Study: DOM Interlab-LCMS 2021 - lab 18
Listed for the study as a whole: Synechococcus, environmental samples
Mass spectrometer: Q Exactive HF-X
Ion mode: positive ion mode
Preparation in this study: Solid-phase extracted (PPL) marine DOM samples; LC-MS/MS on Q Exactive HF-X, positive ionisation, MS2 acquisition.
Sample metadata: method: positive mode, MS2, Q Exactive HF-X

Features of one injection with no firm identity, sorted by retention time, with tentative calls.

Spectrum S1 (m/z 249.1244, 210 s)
161.096(14) C11H13O+,
162.092(10) C10H12NO+,
189.091(10) C12H13O2+,
203.106(10),
204.102(16) C12H14NO2+,
231.112(21) C13H15N2O2+,
232.097(33) C13H14NO3+,
247.108(12),
247.144(36),
249.123(100) C13H17N2O3+ (precursor)
Identity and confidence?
Ion formula probably C13H17N2O3+. (p = 0.59)

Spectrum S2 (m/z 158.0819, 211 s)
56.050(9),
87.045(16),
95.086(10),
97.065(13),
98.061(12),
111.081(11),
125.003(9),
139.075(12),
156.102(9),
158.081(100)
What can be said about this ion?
Ion C7H12NO3+, likely [M+H]+ of C7H11NO3; structure open.

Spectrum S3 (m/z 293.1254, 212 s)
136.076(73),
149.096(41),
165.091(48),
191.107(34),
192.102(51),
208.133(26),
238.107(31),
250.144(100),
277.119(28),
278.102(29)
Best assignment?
Formula: undetermined. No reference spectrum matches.

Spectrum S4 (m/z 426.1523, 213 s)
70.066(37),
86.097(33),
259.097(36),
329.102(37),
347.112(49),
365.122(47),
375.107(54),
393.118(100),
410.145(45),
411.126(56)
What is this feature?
Small ions: 86.097 C5H12N+, 70.066 C4H8N+. Formula: undetermined. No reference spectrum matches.

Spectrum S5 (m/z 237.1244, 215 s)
87.045(43) C4H7O2+,
130.087(11) C6H12NO2+,
176.107(8) C11H14NO+,
177.102(10) C10H13N2O+,
206.081(10) C11H12NO3+,
218.118(8),
220.097(14) C12H14NO3+,
229.149(11),
235.143(17),
237.123(100) C12H17N2O3+ (precursor)
What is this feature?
Ion formula probably C12H17N2O3+. (p = 0.59)

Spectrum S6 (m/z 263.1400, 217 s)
104.053(7),
116.071(8) C5H10NO2+,
120.081(9) C8H10N+,
203.070(6) C12H11O3+,
217.086(7) C13H13O3+,
231.113(12) C13H15N2O2+,
246.113(9) C14H16NO3+,
261.123(11),
261.167(12),
263.139(100) C14H19N2O3+ (precursor)
What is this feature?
Ion formula probably C14H19N2O3+. (p = 0.73).
Ranked candidates for C14H15NO3 [M+NH4]+: 7-(diethylamino)-2-oxo-2h-chromene-3-carbaldehyde, CCN(CC)c1ccc2cc(C=O)c(=O)oc2c1: 13%; none of these: 87%

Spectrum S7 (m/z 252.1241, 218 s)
146.097(27) C10H12N+,
192.102(35) C11H14NO2+,
205.086(15) C12H13O3+,
206.118(81) C12H16NO2+,
220.097(18) C12H14NO3+,
234.076(18),
234.113(26) C13H16NO3+,
250.143(33),
250.180(46),
252.123(100) C13H18NO4+ (precursor)
What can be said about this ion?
Ion C13H18NO4+, likely [M+H]+ of C13H17NO4; structure open. (p = 0.86)

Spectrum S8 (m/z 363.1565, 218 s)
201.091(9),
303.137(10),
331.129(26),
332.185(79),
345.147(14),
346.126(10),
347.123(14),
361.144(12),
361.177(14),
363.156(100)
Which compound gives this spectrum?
The ion is C18H23N2O6+. A better scan would help confirm this.

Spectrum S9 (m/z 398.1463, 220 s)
229.086(38) C14H13O3+,
335.110(57),
363.107(65),
365.125(43),
379.149(69),
380.133(75) C18H22NO8+,
381.115(54),
396.202(84),
396.238(37),
398.143(100) C18H24NO9+ (precursor)
Which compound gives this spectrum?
Ion formula probably C18H24NO9+. (p = 0.59)

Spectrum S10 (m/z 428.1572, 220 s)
89.060(47) C4H9O2+,
99.045(42) C5H7O2+,
111.044(47) C6H7O2+,
330.206(41),
347.111(49),
375.106(51),
393.118(100) C19H21O9+,
410.145(41) C19H24NO9+,
411.126(47),
411.221(52)
Annotation?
Ion formula probably C19H26NO10+. (p = 0.81)

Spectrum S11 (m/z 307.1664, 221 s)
246.112(10),
262.107(12),
275.139(24) C15H19N2O3+,
289.120(13),
289.156(9) C16H21N2O3+,
290.102(15),
290.137(9),
291.135(16) C15H19N2O4+,
305.150(11),
307.165(100) C16H23N2O4+ (precursor)
What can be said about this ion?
Ion formula probably C16H23N2O4+. (p = 0.81)

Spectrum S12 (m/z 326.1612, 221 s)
175.112(21) C12H15O+,
179.118(15),
203.107(30) C13H15O2+,
266.139(18) C14H20NO4+,
280.154(15) C15H22NO4+,
308.113(17),
308.149(14) C16H22NO5+,
324.180(22),
324.217(23),
326.159(100) C16H24NO6+ (precursor)
Annotation?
Ion C16H24NO6+, likely [M+H]+ of C16H23NO6; structure open. (p = 0.72)

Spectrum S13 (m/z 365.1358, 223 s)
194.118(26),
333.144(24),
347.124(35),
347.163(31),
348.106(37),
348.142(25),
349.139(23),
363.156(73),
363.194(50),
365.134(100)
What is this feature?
Precursor loses H2O to 347.124. Formula: undetermined. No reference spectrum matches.

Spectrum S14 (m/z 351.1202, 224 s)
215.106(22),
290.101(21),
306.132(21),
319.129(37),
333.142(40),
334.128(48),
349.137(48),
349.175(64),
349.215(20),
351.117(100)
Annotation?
Formula: undetermined. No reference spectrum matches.

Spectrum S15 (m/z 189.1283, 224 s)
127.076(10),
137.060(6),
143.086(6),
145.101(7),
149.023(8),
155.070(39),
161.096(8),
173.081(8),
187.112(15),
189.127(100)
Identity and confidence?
Ion formula probably C13H17O+.

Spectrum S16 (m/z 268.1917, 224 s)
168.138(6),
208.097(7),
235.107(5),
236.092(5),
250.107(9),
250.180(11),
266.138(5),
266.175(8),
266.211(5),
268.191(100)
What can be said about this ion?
The ion is C15H26NO3+.

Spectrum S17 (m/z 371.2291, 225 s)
89.060(100) C4H9O2+ from *CCOCCO,
90.064(4),
133.086(64) C6H13O3+ from *CCOCCOCCO,
177.112(18) C8H17O4+ from *CCOCCOCCOCCO,
371.227(13) C16H35O9+ (precursor)
Annotation?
Likely Octaethylene glycol, OCCOCCOCCOCCOCCOCCOCCOCCO (C16H34O9, [M+H]+). (p = 0.90).
Ranked candidates for C16H34O9 [M+H]+: Octaethylene glycol, OCCOCCOCCOCCOCCOCCOCCOCCO: 90%; none of these: 10%

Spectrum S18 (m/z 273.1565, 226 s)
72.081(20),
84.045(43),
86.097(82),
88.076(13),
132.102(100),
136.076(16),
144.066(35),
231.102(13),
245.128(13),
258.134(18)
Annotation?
Small ions: 144.066 C6H10NO3+, 88.076 C4H10NO+, 86.097 C5H12N+, 84.045 C4H6NO+, 72.081 C4H10N+. Tentative formulas, best first: C11H21N4O4+, score 0.27. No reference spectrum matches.

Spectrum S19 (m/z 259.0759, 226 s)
114.092(14) C6H12NO+,
142.032(100) C6H8NOS+,
143.036(6),
146.118(11),
170.027(30) C7H8NO2S+,
199.053(6) C8H11N2O2S+,
227.048(6) C9H11N2O3S+,
242.175(23),
257.117(6),
259.074(12) C10H15N2O4S+ (precursor)
Which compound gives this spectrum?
Ion C10H15N2O4S+, likely [M+H]+ of C10H14N2O4S; structure open. (p = 0.89)

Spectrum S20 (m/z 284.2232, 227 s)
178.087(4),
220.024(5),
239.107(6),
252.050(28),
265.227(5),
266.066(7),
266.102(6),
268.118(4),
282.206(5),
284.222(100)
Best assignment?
Ion formula probably C16H30NO3+.

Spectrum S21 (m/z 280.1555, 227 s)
149.023(26) C8H5O3+,
202.123(13) C13H16NO+,
220.133(8) C13H18NO2+,
261.124(9),
262.143(12),
264.123(8) C14H18NO4+,
278.138(12),
278.175(29),
278.212(13),
280.154(100) C15H22NO4+ (precursor)
Annotation?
The ion is C15H22NO4+. (p = 0.94)

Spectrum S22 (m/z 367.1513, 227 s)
160.097(35) C7H14NO3+,
215.107(21) C14H15O2+,
335.125(24) C16H19N2O6+,
348.107(28),
348.142(27),
349.139(40) C17H21N2O6+,
350.122(37),
365.172(53),
365.213(28),
367.150(100) C17H23N2O7+ (precursor)
Annotation?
Ion formula probably C17H23N2O7+. The call may need more than this one scan. (p = 0.53)

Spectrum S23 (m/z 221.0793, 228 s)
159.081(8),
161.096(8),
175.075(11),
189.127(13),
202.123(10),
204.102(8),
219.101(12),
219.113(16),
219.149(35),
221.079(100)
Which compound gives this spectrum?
Ion formula probably C10H14NaO4+.

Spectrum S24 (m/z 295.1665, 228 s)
72.081(18) C4H10N+,
138.128(18) C9H16N+,
179.070(13) C10H11O3+,
196.097(25) C10H14NO3+,
276.123(19),
277.119(13),
278.102(17),
278.138(18) C15H20NO4+,
293.149(60),
295.165(100) C15H23N2O4+ (precursor)
What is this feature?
Ion formula probably C15H23N2O4+. (p = 0.57)

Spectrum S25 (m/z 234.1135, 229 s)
161.096(5) C11H13O+,
173.096(6) C12H13O+,
175.075(6) C11H11O2+,
187.075(5) C12H11O2+,
187.112(6),
189.091(8) C12H13O2+,
214.964(5),
232.133(8),
232.170(23),
234.112(100) C13H16NO3+ (precursor)
What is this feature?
Ion formula probably C13H16NO3+. (p = 0.72)

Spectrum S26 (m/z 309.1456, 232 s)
88.076(23) C4H10NO+,
206.118(16) C12H16NO2+,
263.140(16) C14H19N2O3+,
264.123(18) C14H18NO4+,
275.140(18),
290.138(17),
291.136(23) C15H19N2O4+,
292.118(40) C15H18NO5+,
307.165(71),
309.146(100) C15H21N2O5+ (precursor)
Identity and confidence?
Ion formula probably C15H21N2O5+. (p = 0.81)

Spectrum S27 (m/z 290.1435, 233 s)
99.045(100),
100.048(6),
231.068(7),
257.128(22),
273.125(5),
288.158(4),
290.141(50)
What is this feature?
Small ions: 99.045 C5H7O2+. Tentative formulas, best first: C13H24NO4S+, score 0.09. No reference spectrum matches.

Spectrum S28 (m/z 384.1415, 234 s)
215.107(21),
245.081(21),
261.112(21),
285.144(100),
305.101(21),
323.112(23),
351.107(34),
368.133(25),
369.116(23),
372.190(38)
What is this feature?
Formula: undetermined. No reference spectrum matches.

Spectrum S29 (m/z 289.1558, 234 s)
99.045(84) C5H7O2+,
150.091(5) C9H12NO+,
229.134(7) C14H17N2O+,
231.068(7),
235.097(5),
253.107(6),
257.128(100) C15H17N2O2+,
258.132(16),
289.155(47) C16H21N2O3+ (precursor)
What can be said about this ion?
Ion C16H21N2O3+, likely [M+H]+ of C16H20N2O3; structure open. (p = 0.82)

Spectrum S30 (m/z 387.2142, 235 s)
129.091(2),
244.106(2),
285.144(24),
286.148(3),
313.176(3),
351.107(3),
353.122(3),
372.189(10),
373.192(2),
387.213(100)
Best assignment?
Tentative formulas, best first: C18H31N2O7+, score 0.10. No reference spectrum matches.

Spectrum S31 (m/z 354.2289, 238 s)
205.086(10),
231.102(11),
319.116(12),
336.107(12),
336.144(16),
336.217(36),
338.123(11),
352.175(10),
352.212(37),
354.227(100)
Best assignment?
The ion is C19H32NO5+.

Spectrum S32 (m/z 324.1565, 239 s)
59.050(15) C3H7O+,
88.040(20) C3H6NO2+,
89.060(34) C4H9O2+,
117.055(100) C5H9O3+,
133.086(22) C6H13O3+,
207.102(11) C12H15O3+,
266.138(20) C14H20NO4+,
307.130(12) C15H19N2O5+,
308.113(25),
311.170(33)
Which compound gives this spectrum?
Ion formula probably C15H22N3O5+. (p = 0.54)

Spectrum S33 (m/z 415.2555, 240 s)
87.045(8) C4H7O2+,
89.060(100) C4H9O2+ from *CCOCCO,
90.064(5),
133.086(65) C6H13O3+ from *CCOCCOCCO,
177.112(14) C8H17O4+ from *CCOCCOCCOCCO,
361.127(6),
379.102(6),
379.139(8),
381.118(9),
415.254(5) C18H39O10+ (precursor)
Which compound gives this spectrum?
Likely Nonaethylene glycol, OCCOCCOCCOCCOCCOCCOCCOCCOCCO (C18H38O10, [M+H]+). Likely class: Organooxygen compounds. A better scan would help confirm this. (p = 0.90).
Ranked candidates for C18H38O10 [M+H]+: Nonaethylene glycol, OCCOCCOCCOCCOCCOCCOCCOCCOCCO: 90%; none of these: 10%

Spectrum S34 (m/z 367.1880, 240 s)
189.091(3) C12H13O2+,
233.129(13) C13H17N2O2+,
335.125(5),
348.142(4),
349.141(4),
350.123(6),
350.232(6),
365.171(8),
365.212(4),
367.186(100) C18H27N2O6+ (precursor)
Best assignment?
Ion formula probably C18H27N2O6+. (p = 0.66)
